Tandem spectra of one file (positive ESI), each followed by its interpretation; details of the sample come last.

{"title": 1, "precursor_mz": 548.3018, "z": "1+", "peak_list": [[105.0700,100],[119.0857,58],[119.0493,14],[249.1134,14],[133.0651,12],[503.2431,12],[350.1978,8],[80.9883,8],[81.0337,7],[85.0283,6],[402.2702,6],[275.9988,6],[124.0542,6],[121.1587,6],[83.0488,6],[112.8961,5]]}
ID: Ion formula probably C33H42NO6+. Eluted at 495 s.
Fragment ions: m/z 81.0337 C5H5O+; m/z 83.0488 C5H7O+; m/z 85.0283 C4H5O2+; m/z 105.0700 C8H9+; m/z 119.0493 C8H7O+; m/z 119.0857 C9H11+; m/z 133.0651 C9H9O+; m/z 503.2431 C31H35O6+ loss of C2H7N

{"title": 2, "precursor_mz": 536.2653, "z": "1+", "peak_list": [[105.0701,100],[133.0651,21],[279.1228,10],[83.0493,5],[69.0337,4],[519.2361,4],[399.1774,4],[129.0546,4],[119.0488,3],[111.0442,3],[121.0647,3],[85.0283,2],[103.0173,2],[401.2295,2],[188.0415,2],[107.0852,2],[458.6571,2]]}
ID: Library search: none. Ranked ion formulas (unconfirmed): C31H38NO7+ (score 0.45, explains 79%). Low-mass fragments fit 105.0701 C8H9+. Eluted at 468 s.

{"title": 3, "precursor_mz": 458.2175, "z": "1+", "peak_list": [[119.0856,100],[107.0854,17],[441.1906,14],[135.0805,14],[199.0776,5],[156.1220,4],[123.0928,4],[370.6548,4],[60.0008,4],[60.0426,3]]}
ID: Ion formula probably C25H32NO7+. Eluted at 441 s.
Fragment ions: m/z 107.0854 C8H11+; m/z 119.0856 C9H11+; m/z 135.0805 C9H11O+; m/z 441.1906 C25H29O7+ loss of NH3

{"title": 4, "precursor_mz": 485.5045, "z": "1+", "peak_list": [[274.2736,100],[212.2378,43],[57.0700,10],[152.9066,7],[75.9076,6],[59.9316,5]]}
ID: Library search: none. Ranked ion formulas (unconfirmed): C30H65N2O2+ (score 0.79, explains 73%). If right, neutral C30H64N2O2, [M+H]+. Under C30H65N2O2+: fragment formulas: 274.2736 C16H36NO2+, 212.2378 C14H30N+, 57.0700 C4H9+. Eluted at 390 s.

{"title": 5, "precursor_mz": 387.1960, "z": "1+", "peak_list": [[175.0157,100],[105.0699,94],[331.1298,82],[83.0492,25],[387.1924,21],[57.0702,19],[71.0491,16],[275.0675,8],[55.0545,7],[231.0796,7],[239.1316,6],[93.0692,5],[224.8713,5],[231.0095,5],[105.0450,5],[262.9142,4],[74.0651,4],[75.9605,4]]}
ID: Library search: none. Formula: undetermined. Low-mass fragments fit 105.0699 C8H9+, 83.0492 C5H7O+, 71.0491 C4H7O+, 57.0702 C4H9+, 55.0545 C4H7+. Eluted at 398 s.

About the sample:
MS platform: Q Exactive
Sample metadata: run type: blank
Title: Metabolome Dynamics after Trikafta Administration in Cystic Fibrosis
Keywords: Cystic fibrosis, TRIKAFTA
MassIVE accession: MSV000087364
